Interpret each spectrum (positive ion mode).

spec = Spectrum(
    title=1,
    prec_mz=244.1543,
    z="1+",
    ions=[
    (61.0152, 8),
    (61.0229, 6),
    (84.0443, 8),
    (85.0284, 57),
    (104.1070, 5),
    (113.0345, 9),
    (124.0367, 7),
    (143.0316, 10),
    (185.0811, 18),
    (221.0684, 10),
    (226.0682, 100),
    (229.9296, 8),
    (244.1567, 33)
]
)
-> Fragments with one fitting formula: 85.0284 C4H5O2+, 84.0443 C4H6NO+. No formula scored well. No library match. The spectrum may be mixed. Retention time: 2.1 min. Energy setting: 32.

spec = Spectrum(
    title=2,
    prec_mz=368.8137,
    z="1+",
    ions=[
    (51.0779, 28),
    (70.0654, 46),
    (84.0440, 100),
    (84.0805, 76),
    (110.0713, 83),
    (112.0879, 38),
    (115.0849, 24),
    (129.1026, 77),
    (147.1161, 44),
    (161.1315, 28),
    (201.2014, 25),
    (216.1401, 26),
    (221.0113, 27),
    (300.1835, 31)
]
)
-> Fragments with one fitting formula: 129.1026 C6H13N2O+, 110.0713 C5H8N3+, 84.0805 C5H10N+, 84.0440 C4H6NO+, 70.0654 C4H8N+. Possible markers: 110.0713 (histidine immonium), 84.0805 (lysine or pipecolate immonium), 84.0440 (glutamate or glutamine fragment). No formula scored well. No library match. The spectrum may be mixed. Retention time: 2.1 min. Energy setting: 32.

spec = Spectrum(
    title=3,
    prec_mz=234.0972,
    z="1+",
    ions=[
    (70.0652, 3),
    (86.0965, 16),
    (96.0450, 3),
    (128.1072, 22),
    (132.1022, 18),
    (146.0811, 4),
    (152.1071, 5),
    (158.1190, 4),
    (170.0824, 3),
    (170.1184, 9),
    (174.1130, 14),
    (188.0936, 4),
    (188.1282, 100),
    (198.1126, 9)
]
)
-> Fragments with one fitting formula: 174.1130 C8H16NO3+, 132.1022 C6H14NO2+, 128.1072 C7H14NO+, 86.0965 C5H12N+. Possible markers: 86.0965 (leucine or isoleucine immonium). No formula scored well. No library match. The spectrum may be mixed. Retention time: 2.3 min. Energy setting: 32.

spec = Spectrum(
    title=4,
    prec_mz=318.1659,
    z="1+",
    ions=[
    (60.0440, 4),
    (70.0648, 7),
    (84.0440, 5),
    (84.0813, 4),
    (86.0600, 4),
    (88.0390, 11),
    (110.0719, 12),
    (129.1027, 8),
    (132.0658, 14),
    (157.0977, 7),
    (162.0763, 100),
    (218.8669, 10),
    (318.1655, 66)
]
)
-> Tentative composition C13H24N3O6+. Retention time: 2.4 min. Energy setting: 32.
Peaks:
  318.1655 = C13H24N3O6+ precursor
  162.0763 = C6H12NO4+
  157.0977 = C7H13N2O2+
  132.0658 = C5H10NO3+
  129.1027 = C6H13N2O+
  110.0719 = C5H8N3+
  88.0390 = C3H6NO2+
  86.0600 = C4H8NO+
  84.0813 = C5H10N+
  84.0440 = C4H6NO+
  70.0648 = C4H8N+
  60.0440 = C2H6NO+

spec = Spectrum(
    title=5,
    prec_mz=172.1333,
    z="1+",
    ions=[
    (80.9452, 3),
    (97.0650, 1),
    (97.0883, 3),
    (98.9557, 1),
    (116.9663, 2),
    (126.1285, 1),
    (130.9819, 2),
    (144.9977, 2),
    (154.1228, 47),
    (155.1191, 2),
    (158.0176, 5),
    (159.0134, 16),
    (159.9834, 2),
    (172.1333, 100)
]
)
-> Likely gabapentin, NCC1(CC(=O)O)CCCCC1 or a close isomer (C9H17NO2, [M+H]+). Retention time: 2.5 min. Energy setting: 32.
Peaks:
  172.1333 = C9H18NO2+ precursor
  154.1228 = C9H16NO+
Possible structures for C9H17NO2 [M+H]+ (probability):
  gabapentin, NCC1(CC(=O)O)CCCCC1 22%
  not listed 78%

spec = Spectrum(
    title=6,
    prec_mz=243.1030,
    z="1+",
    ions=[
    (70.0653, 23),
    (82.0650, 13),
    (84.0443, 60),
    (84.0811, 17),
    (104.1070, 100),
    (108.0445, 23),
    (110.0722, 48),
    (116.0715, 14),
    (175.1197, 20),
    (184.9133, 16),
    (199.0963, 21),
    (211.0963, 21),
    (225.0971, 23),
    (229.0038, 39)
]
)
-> Fragments with one fitting formula: 84.0811 C5H10N+. Possible markers: 84.0811 (lysine or pipecolate immonium). No formula scored well. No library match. The spectrum may be mixed. Retention time: 2.6 min. Energy setting: 32.

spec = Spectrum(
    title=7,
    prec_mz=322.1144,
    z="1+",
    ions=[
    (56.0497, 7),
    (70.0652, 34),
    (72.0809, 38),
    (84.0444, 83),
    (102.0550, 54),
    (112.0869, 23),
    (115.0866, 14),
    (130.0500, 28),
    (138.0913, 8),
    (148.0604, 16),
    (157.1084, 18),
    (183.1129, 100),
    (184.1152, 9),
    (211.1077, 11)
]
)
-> Ranked ion formulas (unconfirmed): C13H16N5O5+ 0.89. The first would be C13H15N5O5 as [M+H]+. Under C13H16N5O5+: peaks explained: 211.1077 C10H15N2O3+, 148.0604 C5H10NO4+, 138.0913 C8H12NO+, 130.0500 C5H8NO3+, 115.0866 C5H11N2O+, 112.0869 C5H10N3+, 102.0550 C4H8NO2+, 84.0444 C4H6NO+, 72.0809 C4H10N+, 70.0652 C4H8N+, 56.0497 C3H6N+. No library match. The spectrum may be mixed. Retention time: 2.6 min. Energy setting: 32.

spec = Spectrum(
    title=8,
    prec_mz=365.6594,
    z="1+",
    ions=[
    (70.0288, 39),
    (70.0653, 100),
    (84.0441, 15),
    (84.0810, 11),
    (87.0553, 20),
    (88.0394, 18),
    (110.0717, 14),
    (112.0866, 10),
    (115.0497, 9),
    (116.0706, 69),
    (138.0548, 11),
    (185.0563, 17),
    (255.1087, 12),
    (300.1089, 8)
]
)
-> Fragments with one fitting formula: 138.0548 C7H8NO2+, 116.0706 C5H10NO2+, 115.0497 C4H7N2O2+, 112.0866 C5H10N3+, 110.0717 C5H8N3+, 88.0394 C3H6NO2+, 87.0553 C3H7N2O+, 84.0810 C5H10N+, 84.0441 C4H6NO+, 70.0653 C4H8N+, 70.0288 C3H4NO+. Possible markers: 84.0441 (glutamate or glutamine fragment), 70.0653 (proline immonium). No formula scored well. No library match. The spectrum may be mixed. Retention time: 2.7 min. Energy setting: 32.

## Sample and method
Source: Homo sapiens
Mass spectrometer: Thermo Q Exactive HF-X Orbitrap
Clinical group: normal semen quality
Material: seminal plasma
Birth outcome: Live birth
Sample: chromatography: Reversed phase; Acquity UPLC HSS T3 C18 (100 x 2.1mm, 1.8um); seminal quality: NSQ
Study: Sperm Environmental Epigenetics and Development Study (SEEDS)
